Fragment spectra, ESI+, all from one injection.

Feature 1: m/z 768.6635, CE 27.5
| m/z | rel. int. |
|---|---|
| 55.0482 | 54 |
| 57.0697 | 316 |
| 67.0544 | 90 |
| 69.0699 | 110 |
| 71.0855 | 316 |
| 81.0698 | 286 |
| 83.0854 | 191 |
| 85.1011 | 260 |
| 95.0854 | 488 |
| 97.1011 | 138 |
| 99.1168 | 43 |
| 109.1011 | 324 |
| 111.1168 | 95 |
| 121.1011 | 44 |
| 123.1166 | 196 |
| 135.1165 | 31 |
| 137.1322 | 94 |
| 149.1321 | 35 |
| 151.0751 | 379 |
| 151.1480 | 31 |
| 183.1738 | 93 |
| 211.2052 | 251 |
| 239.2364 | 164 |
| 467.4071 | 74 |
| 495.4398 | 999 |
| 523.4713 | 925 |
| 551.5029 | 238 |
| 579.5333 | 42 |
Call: By mass alone: 137.1322 C10H17+, 123.1166 C9H15+, 111.1168 C8H15+, 109.1011 C8H13+, 97.1011 C7H13+, 95.0854 C7H11+, 85.1011 C6H13+, 83.0854 C6H11+, 81.0698 C6H9+, 71.0855 C5H11+, 69.0699 C5H9+, 67.0544 C5H7+, 57.0697 C4H9+. Formula: undetermined. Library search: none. The spectrum may be mixed. Retention time: 24.0 min.

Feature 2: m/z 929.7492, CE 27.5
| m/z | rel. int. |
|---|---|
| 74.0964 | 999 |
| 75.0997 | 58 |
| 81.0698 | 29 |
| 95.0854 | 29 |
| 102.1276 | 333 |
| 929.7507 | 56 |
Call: By mass alone: 102.1276 C6H16N+, 74.0964 C4H12N+. Formula: undetermined. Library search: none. The spectrum may be mixed. Retention time: 24.0 min.

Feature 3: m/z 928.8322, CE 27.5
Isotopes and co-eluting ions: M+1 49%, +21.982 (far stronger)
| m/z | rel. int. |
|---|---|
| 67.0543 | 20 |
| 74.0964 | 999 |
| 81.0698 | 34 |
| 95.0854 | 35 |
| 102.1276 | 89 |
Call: Tentative composition C59H110NO6+. Confidence 0.82. Retention time: 24.0 min.

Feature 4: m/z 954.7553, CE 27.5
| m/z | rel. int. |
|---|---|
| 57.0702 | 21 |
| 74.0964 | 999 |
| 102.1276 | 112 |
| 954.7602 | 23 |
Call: Tentative composition C61H102NaO6+. The selected precursor is its M+1 isotope peak. The spectrum may be mixed. Retention time: 24.0 min.

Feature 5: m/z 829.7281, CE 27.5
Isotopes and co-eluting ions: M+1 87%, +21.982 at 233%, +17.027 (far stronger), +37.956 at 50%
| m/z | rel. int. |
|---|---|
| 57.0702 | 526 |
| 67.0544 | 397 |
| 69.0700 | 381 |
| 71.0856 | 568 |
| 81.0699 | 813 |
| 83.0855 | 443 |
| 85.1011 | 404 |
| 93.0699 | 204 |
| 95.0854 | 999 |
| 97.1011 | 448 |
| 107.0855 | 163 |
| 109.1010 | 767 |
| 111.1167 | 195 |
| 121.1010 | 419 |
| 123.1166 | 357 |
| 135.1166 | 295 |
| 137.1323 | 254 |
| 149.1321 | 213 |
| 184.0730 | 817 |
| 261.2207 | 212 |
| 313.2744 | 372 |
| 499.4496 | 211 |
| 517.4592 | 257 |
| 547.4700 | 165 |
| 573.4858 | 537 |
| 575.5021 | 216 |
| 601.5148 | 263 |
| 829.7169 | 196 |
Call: By mass alone: 149.1321 C11H17+, 137.1323 C10H17+, 135.1166 C10H15+, 123.1166 C9H15+, 121.1010 C9H13+, 111.1167 C8H15+, 109.1010 C8H13+, 107.0855 C8H11+, 97.1011 C7H13+, 95.0854 C7H11+, 93.0699 C7H9+, 85.1011 C6H13+, 83.0855 C6H11+, 81.0699 C6H9+, 71.0856 C5H11+, 69.0700 C5H9+, 67.0544 C5H7+, 57.0702 C4H9+. Formula: undetermined. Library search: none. Retention time: 24.0 min.

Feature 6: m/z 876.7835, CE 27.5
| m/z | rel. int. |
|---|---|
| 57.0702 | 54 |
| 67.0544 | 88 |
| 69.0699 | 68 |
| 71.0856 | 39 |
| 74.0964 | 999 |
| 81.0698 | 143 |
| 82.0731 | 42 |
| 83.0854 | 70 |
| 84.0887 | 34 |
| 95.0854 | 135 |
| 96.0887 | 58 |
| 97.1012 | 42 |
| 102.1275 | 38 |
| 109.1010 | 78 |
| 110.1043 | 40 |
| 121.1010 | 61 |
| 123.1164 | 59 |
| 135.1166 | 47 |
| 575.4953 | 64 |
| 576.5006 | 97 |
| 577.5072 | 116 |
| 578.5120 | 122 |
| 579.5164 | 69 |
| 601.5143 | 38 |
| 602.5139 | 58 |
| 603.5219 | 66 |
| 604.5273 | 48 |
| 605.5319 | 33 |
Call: By mass alone: 123.1164 C9H15+, 121.1010 C9H13+, 109.1010 C8H13+, 95.0854 C7H11+, 83.0854 C6H11+, 81.0698 C6H9+, 74.0964 C4H12N+, 69.0699 C5H9+, 67.0544 C5H7+, 57.0702 C4H9+. Formula: undetermined. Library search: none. Retention time: 23.9 min.

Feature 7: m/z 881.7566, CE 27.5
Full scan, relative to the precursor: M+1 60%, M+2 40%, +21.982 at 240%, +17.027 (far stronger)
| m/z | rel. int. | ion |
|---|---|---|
| 67.0544 | 190 | C5H7+ |
| 69.0700 | 213 | C5H9+ |
| 81.0698 | 502 | C6H9+ |
| 83.0855 | 217 | C6H11+ |
| 93.0699 | 147 | C7H9+ |
| 95.0854 | 550 | C7H11+ |
| 97.1010 | 195 | C7H13+ |
| 102.1276 | 636 |  |
| 103.1309 | 147 |  |
| 107.0853 | 185 | C8H11+ |
| 109.1011 | 350 | C8H13+ |
| 119.0851 | 105 | C9H11+ |
| 121.1011 | 308 | C9H13+ |
| 123.1165 | 240 | C9H15+ |
| 133.1013 | 102 | C10H13+ |
| 135.1166 | 303 | C10H15+ |
| 137.1320 | 100 | C10H17+ |
| 147.1163 | 98 | C11H15+ |
| 149.1321 | 223 | C11H17+ |
| 163.1478 | 138 | C12H19+ |
| 175.1481 | 87 | C13H19+ |
| 197.0805 | 999 | C10H13O4+ |
| 198.0839 | 204 |  |
| 261.2209 | 133 | C18H29O+ |
| 339.2903 | 131 |  |
| 525.4653 | 129 | C36H61O2+ |
| 543.4762 | 90 | C36H63O3+ |
| 599.5026 | 374 | C39H67O4+ |
Call: C57H101O6+; most likely C57H100O6 as [M+H]+. No structure assigned. Confidence 0.87. Retention time: 24.0 min.

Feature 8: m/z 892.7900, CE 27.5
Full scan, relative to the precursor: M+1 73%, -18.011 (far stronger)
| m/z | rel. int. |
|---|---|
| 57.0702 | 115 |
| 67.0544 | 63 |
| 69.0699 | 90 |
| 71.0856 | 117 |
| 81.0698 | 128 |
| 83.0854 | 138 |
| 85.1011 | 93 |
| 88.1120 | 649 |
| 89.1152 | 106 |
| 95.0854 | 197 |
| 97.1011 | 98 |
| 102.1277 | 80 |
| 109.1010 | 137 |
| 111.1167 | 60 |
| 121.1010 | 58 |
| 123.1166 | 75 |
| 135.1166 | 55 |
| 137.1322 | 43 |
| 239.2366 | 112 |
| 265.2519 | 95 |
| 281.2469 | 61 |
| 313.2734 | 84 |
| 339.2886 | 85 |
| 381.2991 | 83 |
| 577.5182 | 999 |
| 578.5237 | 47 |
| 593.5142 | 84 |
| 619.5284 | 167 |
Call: By mass alone: 135.1166 C10H15+, 123.1166 C9H15+, 121.1010 C9H13+, 111.1167 C8H15+, 109.1010 C8H13+, 102.1277 C6H16N+, 97.1011 C7H13+, 95.0854 C7H11+, 88.1120 C5H14N+, 85.1011 C6H13+, 83.0854 C6H11+, 81.0698 C6H9+, 71.0856 C5H11+, 69.0699 C5H9+, 67.0544 C5H7+, 57.0702 C4H9+. Formula: undetermined. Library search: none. Retention time: 24.0 min.

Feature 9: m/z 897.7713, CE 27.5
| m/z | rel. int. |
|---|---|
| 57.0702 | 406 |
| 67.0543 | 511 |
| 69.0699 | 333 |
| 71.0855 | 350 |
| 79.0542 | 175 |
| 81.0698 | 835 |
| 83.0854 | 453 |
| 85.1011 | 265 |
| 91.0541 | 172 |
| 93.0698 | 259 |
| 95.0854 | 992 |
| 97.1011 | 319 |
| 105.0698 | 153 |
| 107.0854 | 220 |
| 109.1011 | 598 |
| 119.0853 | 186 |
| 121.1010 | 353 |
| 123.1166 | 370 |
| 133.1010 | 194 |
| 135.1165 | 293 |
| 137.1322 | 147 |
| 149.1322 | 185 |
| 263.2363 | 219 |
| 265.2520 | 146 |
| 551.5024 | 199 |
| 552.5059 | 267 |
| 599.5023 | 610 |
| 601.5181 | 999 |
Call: Tentative composition C57H102NO6+. Retention time: 24.0 min.

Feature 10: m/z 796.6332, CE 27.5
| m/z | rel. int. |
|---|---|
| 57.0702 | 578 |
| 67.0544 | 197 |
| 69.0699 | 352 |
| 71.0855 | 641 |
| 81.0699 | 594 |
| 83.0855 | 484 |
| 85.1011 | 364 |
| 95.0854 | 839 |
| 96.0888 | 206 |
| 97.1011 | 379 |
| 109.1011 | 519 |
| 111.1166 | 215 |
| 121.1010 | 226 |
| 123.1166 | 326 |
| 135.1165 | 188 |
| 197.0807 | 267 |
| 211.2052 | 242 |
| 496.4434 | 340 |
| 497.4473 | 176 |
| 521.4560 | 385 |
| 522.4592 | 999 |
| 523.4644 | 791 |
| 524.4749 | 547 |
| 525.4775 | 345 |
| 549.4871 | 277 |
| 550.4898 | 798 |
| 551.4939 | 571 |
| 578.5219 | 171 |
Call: By mass alone: 135.1165 C10H15+, 123.1166 C9H15+, 121.1010 C9H13+, 111.1166 C8H15+, 109.1011 C8H13+, 97.1011 C7H13+, 95.0854 C7H11+, 85.1011 C6H13+, 83.0855 C6H11+, 81.0699 C6H9+, 71.0855 C5H11+, 69.0699 C5H9+, 67.0544 C5H7+, 57.0702 C4H9+. Formula: undetermined. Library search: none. The spectrum may be mixed. Retention time: 24.0 min.

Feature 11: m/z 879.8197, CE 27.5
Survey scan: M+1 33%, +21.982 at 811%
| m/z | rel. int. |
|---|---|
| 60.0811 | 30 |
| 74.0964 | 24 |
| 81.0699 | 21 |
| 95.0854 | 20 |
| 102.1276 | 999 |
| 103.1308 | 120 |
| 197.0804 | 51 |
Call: Tentative composition C55H108NO6+. The selected precursor is its M+1 isotope peak. Confidence 0.75. Retention time: 23.9 min.

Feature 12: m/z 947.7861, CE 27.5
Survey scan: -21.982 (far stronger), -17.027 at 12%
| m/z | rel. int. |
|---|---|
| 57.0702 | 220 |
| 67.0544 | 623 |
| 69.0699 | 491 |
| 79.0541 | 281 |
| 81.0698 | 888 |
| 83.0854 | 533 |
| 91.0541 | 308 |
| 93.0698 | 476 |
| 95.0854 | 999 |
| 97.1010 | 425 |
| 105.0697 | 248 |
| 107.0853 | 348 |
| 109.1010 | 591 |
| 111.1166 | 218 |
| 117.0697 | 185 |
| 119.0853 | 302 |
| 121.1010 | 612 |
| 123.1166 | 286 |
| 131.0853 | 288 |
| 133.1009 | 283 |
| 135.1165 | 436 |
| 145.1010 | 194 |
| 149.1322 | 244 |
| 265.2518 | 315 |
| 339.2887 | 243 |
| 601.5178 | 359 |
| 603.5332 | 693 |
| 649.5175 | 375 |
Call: Tentative composition C61H104NO6+. Retention time: 24.0 min.

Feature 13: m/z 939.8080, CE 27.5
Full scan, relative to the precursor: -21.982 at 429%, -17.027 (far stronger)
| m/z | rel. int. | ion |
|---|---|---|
| 58.0655 | 32 |  |
| 59.0607 | 999 | C2H7N2+ |
| 60.0810 | 151 | C3H10N+ |
| 88.1119 | 46 | C5H14N+ |
| 136.0616 | 21 |  |
Call: Tentative composition C59H107N2O6+. This ion alone may not settle the call. Confidence 0.73. Retention time: 24.0 min.

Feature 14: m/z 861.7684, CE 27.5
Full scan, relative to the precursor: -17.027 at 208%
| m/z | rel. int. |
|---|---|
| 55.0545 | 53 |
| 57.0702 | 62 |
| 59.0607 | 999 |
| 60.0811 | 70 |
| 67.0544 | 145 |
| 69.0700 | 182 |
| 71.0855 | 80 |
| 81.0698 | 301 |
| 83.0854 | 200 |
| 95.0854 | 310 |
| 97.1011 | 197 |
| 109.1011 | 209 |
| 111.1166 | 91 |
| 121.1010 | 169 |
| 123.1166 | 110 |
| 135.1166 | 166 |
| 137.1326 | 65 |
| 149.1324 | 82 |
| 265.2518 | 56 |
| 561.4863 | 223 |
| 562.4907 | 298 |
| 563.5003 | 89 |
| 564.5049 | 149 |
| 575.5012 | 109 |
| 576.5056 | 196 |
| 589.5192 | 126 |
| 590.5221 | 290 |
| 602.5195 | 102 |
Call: Ion formula C54H102NO6+; adduct and structure open. Class: Glycerolipids. The selected precursor is its M+1 isotope peak. Confidence 0.96. Retention time: 24.0 min.

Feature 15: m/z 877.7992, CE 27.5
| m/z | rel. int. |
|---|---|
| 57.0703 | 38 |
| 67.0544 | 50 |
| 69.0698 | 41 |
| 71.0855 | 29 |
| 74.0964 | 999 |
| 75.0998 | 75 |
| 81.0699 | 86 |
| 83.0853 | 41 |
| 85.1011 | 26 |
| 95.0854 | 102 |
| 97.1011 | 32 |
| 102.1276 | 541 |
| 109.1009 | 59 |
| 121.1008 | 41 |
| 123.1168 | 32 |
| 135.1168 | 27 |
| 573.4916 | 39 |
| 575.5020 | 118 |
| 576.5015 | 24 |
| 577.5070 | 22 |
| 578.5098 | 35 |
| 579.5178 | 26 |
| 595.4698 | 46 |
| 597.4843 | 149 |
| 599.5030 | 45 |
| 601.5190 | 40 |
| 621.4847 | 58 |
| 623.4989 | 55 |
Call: By mass alone: 109.1009 C8H13+, 102.1276 C6H16N+, 95.0854 C7H11+, 81.0699 C6H9+, 74.0964 C4H12N+. Formula: undetermined. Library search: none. The spectrum may be mixed. Retention time: 24.0 min.

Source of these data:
Mass spectrometer: Thermo Q Exactive Orbitrap
Run type: pooled QC
Method: positive mode
This injection: material: Heart; sample source: Heart; treatment: Control Diet; genotype: WT
Title: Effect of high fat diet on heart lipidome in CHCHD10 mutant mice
